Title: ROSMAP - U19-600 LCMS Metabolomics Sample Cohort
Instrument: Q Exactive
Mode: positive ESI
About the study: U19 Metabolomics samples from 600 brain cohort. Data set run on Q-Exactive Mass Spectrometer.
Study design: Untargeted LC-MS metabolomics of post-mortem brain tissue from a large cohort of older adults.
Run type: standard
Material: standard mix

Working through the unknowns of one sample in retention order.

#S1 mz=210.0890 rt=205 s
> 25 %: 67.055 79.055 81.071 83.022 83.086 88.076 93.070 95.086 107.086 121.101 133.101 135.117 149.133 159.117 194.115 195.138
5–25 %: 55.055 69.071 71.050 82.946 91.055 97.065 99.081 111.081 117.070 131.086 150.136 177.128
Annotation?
Ion formula probably C9H17KNO2+. Another ion of the same compound would help confirm this. Confidence 0.89.
Peaks: 121.101 C9H13+ | 117.070 C9H9+ | 111.081 C7H11O+ | 107.086 C8H11+ | 99.081 C6H11O+ | 97.065 C6H9O+ | 95.086 C7H11+ | 93.070 C7H9+ | 91.055 C7H7+ | 88.076 C4H10NO+ | 83.086 C6H11+ | 81.071 C6H9+ | 79.055 C6H7+ | 71.050 C4H7O+ | 69.071 C5H9+ | 67.055 C5H7+ | 55.055 C4H7+

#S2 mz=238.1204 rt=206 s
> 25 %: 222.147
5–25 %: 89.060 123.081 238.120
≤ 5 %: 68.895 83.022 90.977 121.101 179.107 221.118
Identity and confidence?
Ion formula probably C11H21KNO2+. Another ion of the same compound would help confirm this. Much of the strong signal is not assigned to this ion.

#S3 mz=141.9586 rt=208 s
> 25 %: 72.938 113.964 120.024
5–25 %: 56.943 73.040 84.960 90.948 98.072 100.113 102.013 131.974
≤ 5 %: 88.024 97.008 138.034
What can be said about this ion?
Reads as iron adduct ion (FeC3H4NO2+). Confidence 0.97.
